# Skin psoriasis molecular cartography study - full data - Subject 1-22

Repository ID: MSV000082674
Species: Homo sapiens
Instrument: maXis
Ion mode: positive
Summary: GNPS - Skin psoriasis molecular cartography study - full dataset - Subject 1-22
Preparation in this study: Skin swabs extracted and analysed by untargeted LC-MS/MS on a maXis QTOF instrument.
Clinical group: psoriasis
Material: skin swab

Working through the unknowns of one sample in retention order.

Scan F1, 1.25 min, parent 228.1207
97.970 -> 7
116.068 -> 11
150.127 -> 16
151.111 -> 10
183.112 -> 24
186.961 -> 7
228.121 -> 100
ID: Composition C9H19NNaO4+; not identified further. Another ion of the same compound would help confirm this.

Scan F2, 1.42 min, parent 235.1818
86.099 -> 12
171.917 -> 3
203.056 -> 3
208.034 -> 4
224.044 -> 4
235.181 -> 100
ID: Ion formula probably C14H23N2O+. A better scan would help confirm this.

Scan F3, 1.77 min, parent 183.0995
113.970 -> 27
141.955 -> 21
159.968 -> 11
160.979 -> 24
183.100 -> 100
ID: Ion formula probably C6H11N6O+. A better scan would help confirm this.

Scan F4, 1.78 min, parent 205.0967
118.061 -> 1
130.059 -> 2
142.069 -> 1
144.084 -> 2
145.084 -> 2
146.058 -> 7
159.093 -> 7
160.084 -> 1
162.978 -> 1
165.029 -> 1
170.057 -> 3
177.018 -> 2
188.070 -> 100 C11H10NO2+ loss of NH3
189.075 -> 11
205.099 -> 24 C11H13N2O2+ (precursor)
ID: [M+H]+ of C11H12N2O2, probably Tryptophan, NC(Cc1c[nH]c2ccccc12)C(=O)O. A better scan would help confirm this.
Ranked candidates for C11H12N2O2 [M+H]+: Tryptophan, NC(Cc1c[nH]c2ccccc12)C(=O)O 0.71; other 0.29

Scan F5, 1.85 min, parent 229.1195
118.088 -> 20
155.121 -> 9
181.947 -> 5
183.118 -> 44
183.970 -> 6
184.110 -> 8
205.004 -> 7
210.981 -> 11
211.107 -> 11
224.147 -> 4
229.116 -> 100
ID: Composition C10H17N2O4+; not identified further. A better scan would help confirm this.

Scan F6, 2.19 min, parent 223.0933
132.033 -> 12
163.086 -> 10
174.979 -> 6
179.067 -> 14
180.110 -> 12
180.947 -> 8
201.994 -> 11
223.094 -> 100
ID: Ion formula probably C10H16NaO4+. A better scan would help confirm this.

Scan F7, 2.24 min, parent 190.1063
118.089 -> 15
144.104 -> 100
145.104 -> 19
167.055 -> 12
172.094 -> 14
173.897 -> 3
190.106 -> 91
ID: Composition C8H16NO4+; not identified further. A better scan would help confirm this.

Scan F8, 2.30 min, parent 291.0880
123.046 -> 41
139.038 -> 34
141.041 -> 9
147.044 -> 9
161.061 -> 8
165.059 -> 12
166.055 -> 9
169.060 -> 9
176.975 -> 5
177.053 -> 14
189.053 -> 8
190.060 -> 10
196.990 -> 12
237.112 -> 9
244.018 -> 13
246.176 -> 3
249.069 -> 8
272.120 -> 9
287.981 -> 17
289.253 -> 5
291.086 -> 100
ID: Ion formula probably C15H15O6+.

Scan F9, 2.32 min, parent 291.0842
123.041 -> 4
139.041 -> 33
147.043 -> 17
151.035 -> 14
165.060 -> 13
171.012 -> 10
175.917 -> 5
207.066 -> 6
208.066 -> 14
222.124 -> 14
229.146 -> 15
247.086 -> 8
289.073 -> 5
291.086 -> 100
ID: Composition C15H15O6+; not identified further. A better scan would help confirm this.

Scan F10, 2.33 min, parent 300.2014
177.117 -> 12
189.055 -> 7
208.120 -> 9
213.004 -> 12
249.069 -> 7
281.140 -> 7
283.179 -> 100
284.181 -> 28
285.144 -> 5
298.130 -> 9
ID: Ion formula probably C12H30NO7+. Another ion of the same compound would help confirm this.

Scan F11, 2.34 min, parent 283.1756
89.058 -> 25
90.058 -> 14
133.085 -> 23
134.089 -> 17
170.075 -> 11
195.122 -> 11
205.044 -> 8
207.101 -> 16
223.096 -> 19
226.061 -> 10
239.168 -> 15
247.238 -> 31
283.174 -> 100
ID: Composition C12H27O7+; not identified further. A better scan would help confirm this.

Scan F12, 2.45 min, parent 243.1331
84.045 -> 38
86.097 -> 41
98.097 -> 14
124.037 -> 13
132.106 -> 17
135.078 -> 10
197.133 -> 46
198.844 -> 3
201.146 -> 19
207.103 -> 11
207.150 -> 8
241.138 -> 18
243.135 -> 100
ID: Ion C11H19N2O4+, likely [M+H]+ of C11H18N2O4; structure open.

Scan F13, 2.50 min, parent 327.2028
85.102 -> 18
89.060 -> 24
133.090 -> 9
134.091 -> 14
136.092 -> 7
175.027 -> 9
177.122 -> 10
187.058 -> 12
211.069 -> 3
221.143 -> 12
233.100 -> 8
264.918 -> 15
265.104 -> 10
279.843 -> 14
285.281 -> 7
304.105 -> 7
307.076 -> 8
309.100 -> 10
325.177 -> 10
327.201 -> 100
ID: Ion formula probably C14H31O8+. A better scan would help confirm this.

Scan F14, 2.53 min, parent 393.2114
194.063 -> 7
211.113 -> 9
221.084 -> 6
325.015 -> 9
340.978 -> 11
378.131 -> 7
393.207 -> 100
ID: Ion formula probably C16H34NaO9+. Another ion of the same compound would help confirm this.

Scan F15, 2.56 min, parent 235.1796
86.096 -> 13 C5H12N+
87.100 -> 1
150.965 -> 1
158.996 -> 1
192.948 -> 1
201.151 -> 1
220.158 -> 1
235.181 -> 100 C14H23N2O+ (precursor)
ID: Ion C14H23N2O+, likely [M+H]+ of C14H22N2O; structure open.

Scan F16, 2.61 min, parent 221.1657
86.096 -> 62 C5H12N+
91.054 -> 2
109.104 -> 2
110.068 -> 2
136.074 -> 1
159.025 -> 3
175.083 -> 2
198.962 -> 1
200.000 -> 2
221.165 -> 100 C13H21N2O+ (precursor)
ID: Ion C13H21N2O+, likely [M+H]+ of C13H20N2O; structure open. A better scan would help confirm this.
Ranked candidates for C13H20N2O [M+H]+: prilocaine, CCCNC(C)C(=O)Nc1ccccc1C 0.14; other 0.86
